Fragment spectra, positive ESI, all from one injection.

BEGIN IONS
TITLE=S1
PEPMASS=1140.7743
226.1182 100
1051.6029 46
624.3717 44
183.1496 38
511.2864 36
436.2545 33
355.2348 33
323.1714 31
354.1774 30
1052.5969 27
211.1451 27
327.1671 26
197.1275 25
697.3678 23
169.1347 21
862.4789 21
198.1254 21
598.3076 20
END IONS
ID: By mass alone: 169.1347 C9H17N2O+. Retention 4.8 min.

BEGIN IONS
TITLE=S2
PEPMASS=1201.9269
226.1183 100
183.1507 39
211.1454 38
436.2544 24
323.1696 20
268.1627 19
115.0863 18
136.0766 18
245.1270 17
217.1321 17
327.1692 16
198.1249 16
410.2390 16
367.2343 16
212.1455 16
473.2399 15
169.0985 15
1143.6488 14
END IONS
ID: By mass alone: 136.0766 C8H10NO+, 115.0863 C5H11N2O+. Retention 5.0 min.

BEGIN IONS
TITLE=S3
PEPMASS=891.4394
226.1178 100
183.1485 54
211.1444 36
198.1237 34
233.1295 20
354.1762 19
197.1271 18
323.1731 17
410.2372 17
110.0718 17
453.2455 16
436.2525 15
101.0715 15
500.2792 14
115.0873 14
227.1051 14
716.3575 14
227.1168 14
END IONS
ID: By mass alone: 115.0873 C5H11N2O+, 101.0715 C4H9N2O+. Retention 5.0 min.

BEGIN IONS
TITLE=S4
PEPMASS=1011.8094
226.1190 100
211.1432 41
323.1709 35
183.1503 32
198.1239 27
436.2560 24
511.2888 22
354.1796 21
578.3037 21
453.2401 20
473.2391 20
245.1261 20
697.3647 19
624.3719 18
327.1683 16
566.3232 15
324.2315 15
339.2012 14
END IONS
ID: Not annotated. Retention 5.1 min.

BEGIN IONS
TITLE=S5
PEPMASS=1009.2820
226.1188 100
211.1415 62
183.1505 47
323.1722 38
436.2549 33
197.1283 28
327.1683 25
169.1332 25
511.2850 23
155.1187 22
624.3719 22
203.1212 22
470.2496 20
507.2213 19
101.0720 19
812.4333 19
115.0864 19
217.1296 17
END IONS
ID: By mass alone: 115.0864 C5H11N2O+, 101.0720 C4H9N2O+. Retention 5.1 min.

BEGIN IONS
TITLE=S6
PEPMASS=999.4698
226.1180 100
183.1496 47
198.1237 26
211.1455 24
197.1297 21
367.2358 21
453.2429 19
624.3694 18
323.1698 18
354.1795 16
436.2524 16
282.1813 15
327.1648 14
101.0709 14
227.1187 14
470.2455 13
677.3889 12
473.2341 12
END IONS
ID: By mass alone: 101.0709 C4H9N2O+. Retention 5.3 min.

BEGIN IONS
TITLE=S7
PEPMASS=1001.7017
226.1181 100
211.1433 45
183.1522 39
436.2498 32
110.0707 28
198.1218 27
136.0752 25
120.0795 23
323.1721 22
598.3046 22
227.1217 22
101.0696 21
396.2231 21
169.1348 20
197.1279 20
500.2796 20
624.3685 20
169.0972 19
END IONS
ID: By mass alone: 169.1348 C9H17N2O+, 101.0696 C4H9N2O+. Retention 5.3 min.

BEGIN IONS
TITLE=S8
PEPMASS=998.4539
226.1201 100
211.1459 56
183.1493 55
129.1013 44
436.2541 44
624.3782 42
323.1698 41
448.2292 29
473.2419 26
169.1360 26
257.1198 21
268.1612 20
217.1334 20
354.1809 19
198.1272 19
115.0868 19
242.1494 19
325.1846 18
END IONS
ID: By mass alone: 115.0868 C5H11N2O+. Retention 5.4 min.

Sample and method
Organism: Homo sapiens
Instrument: maXis
Clinical group: healthy
Extract: methanol-water (4:1)
Material: breast milk
Method: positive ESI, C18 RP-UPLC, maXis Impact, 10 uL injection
